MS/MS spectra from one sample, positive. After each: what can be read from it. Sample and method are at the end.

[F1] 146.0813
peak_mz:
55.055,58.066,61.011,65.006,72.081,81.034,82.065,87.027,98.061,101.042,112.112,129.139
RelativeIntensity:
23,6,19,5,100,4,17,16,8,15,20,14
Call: Ion C6H12NO3+, likely [M+H]+ of C6H11NO3; structure open. The spectrum may be mixed. It comes off at 709 s. Energy setting: 30.
Fragment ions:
55.055 C4H7+ loss of C2H5NO3
58.066 C3H8N+ loss of C3H4O3
72.081 C4H10N+ loss of C2H2O3
82.065 C5H8N+ loss of CH2O2 + H2O
98.061 C5H8NO+ loss of CH4O2
Candidates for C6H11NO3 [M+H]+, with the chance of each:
2-formamido-3-methylbutanoic acid, CC(C)C(NC=O)C(=O)O 7%
3-amino-4-methyl-2-oxopentanoic acid, CC(C)C(N)C(=O)C(=O)O 5%
N-Isobutyrylglycine, CC(C)C(=O)NCC(=O)O 4%
none of these 84%

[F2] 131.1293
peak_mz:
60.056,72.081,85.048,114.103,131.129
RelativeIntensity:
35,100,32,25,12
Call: Tentatively Agmatine, N=C(N)NCCCCN (C5H14N4, [M+H]+). Class: Organonitrogen compounds. It comes off at 713 s. Energy setting: 30.
Fragment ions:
72.081 C4H10N+ loss of CH5N3
114.103 C5H12N3+ loss of NH3
131.129 precursor
Candidates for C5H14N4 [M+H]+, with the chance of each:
Agmatine, N=C(N)NCCCCN 69%
none of these 31%

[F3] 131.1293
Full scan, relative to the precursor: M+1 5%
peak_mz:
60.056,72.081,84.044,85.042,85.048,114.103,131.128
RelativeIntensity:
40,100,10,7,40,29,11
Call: Tentatively Agmatine, N=C(N)NCCCCN (C5H14N4, [M+H]+). It comes off at 710 s. Energy setting: 30.
Fragment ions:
72.081 C4H10N+ loss of CH5N3
114.103 C5H12N3+ loss of NH3
131.128 precursor
Candidates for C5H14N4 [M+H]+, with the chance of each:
Agmatine, N=C(N)NCCCCN 69%
none of these 31%

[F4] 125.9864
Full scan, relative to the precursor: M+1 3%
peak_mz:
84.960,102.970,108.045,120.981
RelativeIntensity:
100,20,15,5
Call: Reads as calcium adduct ion (CaC3H4NO2+). It comes off at 711 s. Energy setting: 30.

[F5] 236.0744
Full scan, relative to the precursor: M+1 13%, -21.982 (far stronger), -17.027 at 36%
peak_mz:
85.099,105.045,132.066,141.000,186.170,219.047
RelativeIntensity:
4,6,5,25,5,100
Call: Tentatively Diphenylsulfone, O=S(=O)(c1ccccc1)c1ccccc1 (C12H10O2S, [M+NH4]+). It comes off at 711 s. Energy setting: 30.
Fragment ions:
141.000 C6H5O2S+ loss of C6H9N
219.047 C12H11O2S+ loss of NH3
Candidates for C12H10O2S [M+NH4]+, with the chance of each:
Diphenylsulfone, O=S(=O)(c1ccccc1)c1ccccc1 52%
none of these 48%

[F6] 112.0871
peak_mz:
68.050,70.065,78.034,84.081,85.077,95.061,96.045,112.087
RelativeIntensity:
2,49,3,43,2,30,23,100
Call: Ion C5H10N3+, likely [M+H]+ of C5H9N3; structure open. The spectrum may be mixed. It comes off at 711 s. Energy setting: 30.
Fragment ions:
68.050 C4H6N+ loss of CH4N2
70.065 C4H8N+ loss of CH2N2
85.077 C4H9N2+ loss of HCN
95.061 C5H7N2+ loss of NH3
112.087 precursor
Candidates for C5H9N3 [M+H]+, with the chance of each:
2,5-dihydropyrrole-1-carboximidamide, N=C(N)N1CC=CC1 14%
Histamine, NCCc1c[nH]cn1 10%
none of these 76%

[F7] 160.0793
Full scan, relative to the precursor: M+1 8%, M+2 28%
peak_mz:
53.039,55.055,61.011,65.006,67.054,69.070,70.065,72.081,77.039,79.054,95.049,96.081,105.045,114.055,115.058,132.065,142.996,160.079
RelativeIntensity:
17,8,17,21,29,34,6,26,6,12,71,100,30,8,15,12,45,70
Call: Tentatively 6-methylsulfinylhexanenitrile, C[S+]([O-])CCCCCC#N (C7H13NOS, [M+H]+). It comes off at 712 s. Energy setting: 30.
Fragment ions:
53.039 C4H5+
55.055 C4H7+
61.011 C2H5S+ loss of C5H9NO
65.006 CH5OS+ loss of C6H9N
67.054 C5H7+ loss of C2H7NOS
69.070 C5H9+ loss of C2H5NOS
70.065 C4H8N+ loss of C3H6OS
72.081 C4H10N+ loss of C3H4OS
77.039 C6H5+ loss of CH9NOS
79.054 C6H7+ loss of CH7NOS
95.049 C6H7O+ loss of CH7NS
96.081 C6H10N+ loss of CH4OS
115.058 C6H11S+ loss of CH3NO
160.079 precursor
Candidates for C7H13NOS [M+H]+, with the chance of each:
6-methylsulfinylhexanenitrile, C[S+]([O-])CCCCCC#N 51%
6-(methylthio)hexanenitrile oxide, CSCCCCCC#[N+][O-] 7%
none of these 42%

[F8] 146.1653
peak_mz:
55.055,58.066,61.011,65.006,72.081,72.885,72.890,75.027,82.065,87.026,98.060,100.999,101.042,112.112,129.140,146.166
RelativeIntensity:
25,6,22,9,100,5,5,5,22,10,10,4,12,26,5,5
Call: [M+H]+ of C7H19N3, probably spermidine, NCCCCNCCCN. This scan alone may not settle the call. The spectrum may be mixed. It comes off at 713 s. Energy setting: 30.
Fragment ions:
55.055 C4H7+ loss of C3H13N3
58.066 C3H8N+ loss of C4H12N2
72.081 C4H10N+ (piece *CCCCN)
129.140 C7H17N2+ loss of NH3
146.166 precursor
Candidates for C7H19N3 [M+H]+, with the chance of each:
spermidine, NCCCCNCCCN 79%
none of these 21%

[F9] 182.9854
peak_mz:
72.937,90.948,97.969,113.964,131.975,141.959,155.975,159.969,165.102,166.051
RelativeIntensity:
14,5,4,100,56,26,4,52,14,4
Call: Likely inorganic or metal-containing ion. It comes off at 714 s. Energy setting: 30.

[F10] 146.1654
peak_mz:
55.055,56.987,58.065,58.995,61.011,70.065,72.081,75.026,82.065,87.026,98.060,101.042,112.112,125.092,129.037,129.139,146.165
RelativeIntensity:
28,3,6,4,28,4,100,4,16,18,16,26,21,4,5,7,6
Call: Tentatively spermidine, NCCCCNCCCN (C7H19N3, [M+H]+). The spectrum may be mixed. It comes off at 710 s. Energy setting: 30.
Fragment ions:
55.055 C4H7+ loss of C3H13N3
58.065 C3H8N+ loss of C4H12N2
70.065 C4H8N+ loss of C3H12N2
72.081 C4H10N+ loss of C3H10N2
129.139 C7H17N2+ loss of NH3
146.165 precursor
Candidates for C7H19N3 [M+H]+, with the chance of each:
spermidine, NCCCCNCCCN 62%
none of these 38%

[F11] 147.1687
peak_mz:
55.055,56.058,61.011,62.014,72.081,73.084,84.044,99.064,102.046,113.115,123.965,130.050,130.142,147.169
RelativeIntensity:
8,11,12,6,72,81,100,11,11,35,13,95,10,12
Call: Composition C7H20N3+; not identified further. The selected precursor is its M+1 isotope peak. The spectrum may be mixed. It comes off at 710 s. Energy setting: 30.

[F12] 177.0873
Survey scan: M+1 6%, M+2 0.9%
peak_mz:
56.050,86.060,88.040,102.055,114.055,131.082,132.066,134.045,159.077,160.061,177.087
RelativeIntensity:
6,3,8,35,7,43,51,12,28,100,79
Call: [M+H]+ of C6H12N2O4, probably 2-[2-aminoethyl(carboxymethyl)amino]acetic acid, NCCN(CC(=O)O)CC(=O)O. Class: Carboxylic acids and derivatives. It comes off at 711 s. Energy setting: 30.
Fragment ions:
56.050 C3H6N+
88.040 C3H6NO2+ loss of C3H7NO2
102.055 C4H8NO2+ loss of C2H5NO2
114.055 C5H8NO2+ loss of CH5NO2
131.082 C5H11N2O2+ loss of CH2O2
132.066 C5H10NO3+ loss of CH3NO
134.045 C4H8NO4+ loss of C2H5N
159.077 C6H11N2O3+ loss of H2O
160.061 C6H10NO4+ loss of NH3
177.087 precursor
Candidates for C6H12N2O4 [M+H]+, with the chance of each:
2-[2-aminoethyl(carboxymethyl)amino]acetic acid, NCCN(CC(=O)O)CC(=O)O 71%
Ethylenediaminediacetic acid, O=C(O)CNCCNCC(=O)O 4%
none of these 25%

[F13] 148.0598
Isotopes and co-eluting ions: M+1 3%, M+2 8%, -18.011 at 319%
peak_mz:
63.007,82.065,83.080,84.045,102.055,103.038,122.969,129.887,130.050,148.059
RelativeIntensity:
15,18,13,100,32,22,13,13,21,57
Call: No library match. No formula scored well. Losses from the precursor: H2O to 130.050, CH3NO to 103.038, CH2O2 to 102.055. Fragments with one fitting formula: 102.055 C4H8NO2+, 84.045 C4H6NO+, 82.065 C5H8N+. Often a marker: 84.045 (glutamate or glutamine fragment); isomers are possible. It comes off at 713 s. Energy setting: 30.

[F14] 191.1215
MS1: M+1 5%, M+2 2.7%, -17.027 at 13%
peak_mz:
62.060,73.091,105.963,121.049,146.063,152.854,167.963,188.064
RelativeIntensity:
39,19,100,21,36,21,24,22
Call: Likely inorganic or metal-containing ion. This scan alone may not settle the call. It comes off at 711 s. Energy setting: 30.

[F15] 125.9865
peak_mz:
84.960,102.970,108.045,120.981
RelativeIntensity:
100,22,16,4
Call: Reads as calcium adduct ion (CaC3H4NO2+). It comes off at 714 s. Energy setting: 30.

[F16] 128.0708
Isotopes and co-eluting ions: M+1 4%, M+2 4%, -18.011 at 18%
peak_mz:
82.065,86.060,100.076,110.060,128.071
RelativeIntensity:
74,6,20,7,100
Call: Ion C6H10NO2+, likely [M+H]+ of C6H9NO2; structure open. It comes off at 714 s. Energy setting: 30.
Fragment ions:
82.065 C5H8N+ loss of CH2O2
86.060 C4H8NO+ loss of C2H2O
100.076 C5H10NO+ loss of CO
110.060 C6H8NO+ loss of H2O
128.071 precursor
Candidates, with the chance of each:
CN1CC(O)CC1C(=O)O as [M+H-H2O]+ 8%
3,5-dimethyl-2H-1,2-oxazole-3-carbaldehyde, CC1=CC(C)(C=O)NO1 as [M+H]+ 4%
none of these 88%

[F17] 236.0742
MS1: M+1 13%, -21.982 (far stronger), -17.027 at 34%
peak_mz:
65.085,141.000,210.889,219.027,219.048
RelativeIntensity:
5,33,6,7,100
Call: Ion formula probably C12H14NO2S+. It comes off at 714 s. Energy setting: 30.
Fragment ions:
141.000 C6H5O2S+ loss of C6H9N
219.048 C12H11O2S+ loss of NH3

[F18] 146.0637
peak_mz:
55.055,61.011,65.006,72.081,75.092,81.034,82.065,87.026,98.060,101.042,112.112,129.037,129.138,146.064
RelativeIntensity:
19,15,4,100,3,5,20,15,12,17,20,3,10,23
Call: Ion C6H12NOS+, likely [M+H]+ of C6H11NOS; structure open. The spectrum may be mixed. It comes off at 712 s. Energy setting: 30.
Fragment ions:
55.055 C4H7+ loss of C2H5NOS
61.011 C2H5S+ loss of C4H7NO
65.006 CH5OS+ loss of C5H7N
72.081 C4H10N+ loss of C2H2OS
81.034 C5H5O+ loss of CH7NS
82.065 C5H8N+ loss of CH4OS
87.026 C4H7S+ loss of C2H5NO
98.060 C5H8NO+ loss of CH4S
101.042 C5H9S+ loss of CH3NO
146.064 precursor
Candidates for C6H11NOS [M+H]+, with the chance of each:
5-methylsulfinylpentyl nitrile, C[S+]([O-])CCCCC#N 54%
none of these 46%

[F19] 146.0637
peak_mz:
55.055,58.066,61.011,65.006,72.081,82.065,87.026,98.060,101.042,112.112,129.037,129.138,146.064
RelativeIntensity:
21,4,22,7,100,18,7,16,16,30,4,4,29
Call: Ion C6H12NOS+, likely [M+H]+ of C6H11NOS; structure open. Class: Sulfoxides. The spectrum may be mixed. It comes off at 709 s. Energy setting: 30.
Fragment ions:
55.055 C4H7+ loss of C2H5NOS
58.066 C3H8N+ loss of C3H4OS
61.011 C2H5S+ loss of C4H7NO
65.006 CH5OS+ loss of C5H7N
72.081 C4H10N+ loss of C2H2OS
82.065 C5H8N+ loss of CH4OS
87.026 C4H7S+ loss of C2H5NO
98.060 C5H8NO+ loss of CH4S
101.042 C5H9S+ loss of CH3NO
129.037 C6H9OS+ loss of NH3
146.064 precursor
Candidates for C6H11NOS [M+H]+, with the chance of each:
5-methylsulfinylpentyl nitrile, C[S+]([O-])CCCCC#N 54%
none of these 46%

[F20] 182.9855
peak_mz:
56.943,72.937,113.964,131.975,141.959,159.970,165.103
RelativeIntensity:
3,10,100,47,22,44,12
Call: Likely inorganic or metal-containing ion. It comes off at 709 s. Energy setting: 30.

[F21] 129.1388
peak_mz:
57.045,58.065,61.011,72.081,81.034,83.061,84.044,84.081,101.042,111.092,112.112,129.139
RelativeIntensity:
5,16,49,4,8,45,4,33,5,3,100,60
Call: Ion C7H17N2+, likely [M+H]+ of C7H16N2; structure open. This scan alone may not settle the call. The spectrum may be mixed. It comes off at 714 s. Energy setting: 30.
Fragment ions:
57.045 C2H5N2+ loss of C5H12
58.065 C3H8N+ loss of C4H9N
84.081 C5H10N+ loss of C2H7N
112.112 C7H14N+ loss of NH3
129.139 precursor

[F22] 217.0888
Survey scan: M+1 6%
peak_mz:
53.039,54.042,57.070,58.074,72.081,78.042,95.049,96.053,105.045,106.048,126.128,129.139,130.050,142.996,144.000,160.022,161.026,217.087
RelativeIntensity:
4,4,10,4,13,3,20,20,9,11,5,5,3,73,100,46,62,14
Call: Reads as magnesium adduct ion (MgC4H16N3O4Na+). It comes off at 713 s. Energy setting: 30.

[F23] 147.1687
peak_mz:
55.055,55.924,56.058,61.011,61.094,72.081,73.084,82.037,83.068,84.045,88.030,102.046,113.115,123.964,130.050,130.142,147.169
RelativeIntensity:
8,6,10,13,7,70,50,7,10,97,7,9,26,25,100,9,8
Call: Composition C7H20N3+; not identified further. The selected precursor is its M+1 isotope peak. The spectrum may be mixed. It comes off at 714 s. Energy setting: 30.

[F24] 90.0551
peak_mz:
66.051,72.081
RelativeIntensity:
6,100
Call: Composition C3H8NO2+; not identified further. This scan alone may not settle the call. Much of the strong signal is not assigned to this ion. It comes off at 710 s. Energy setting: 30.

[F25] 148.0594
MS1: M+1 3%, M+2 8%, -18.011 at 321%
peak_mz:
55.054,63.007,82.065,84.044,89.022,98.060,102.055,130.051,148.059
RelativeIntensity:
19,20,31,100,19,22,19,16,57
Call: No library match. No formula scored well. Losses from the precursor: CH2O2 to 102.055, CH2O2 + H2O to 84.044. Fragments with one fitting formula: 130.051 C5H8NO3+, 102.055 C4H8NO2+, 98.060 C5H8NO+, 84.044 C4H6NO+, 82.065 C5H8N+. Often a marker: 84.044 (glutamate or glutamine fragment); isomers are possible. It comes off at 709 s. Energy setting: 30.

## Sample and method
Organism or sample type: Arabidopsis thaliana
MS platform: Thermo Q Exactive HF hybrid Orbitrap
This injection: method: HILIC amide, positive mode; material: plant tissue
Project: Arabidopsis Nit1 knockout metabolomics
Repository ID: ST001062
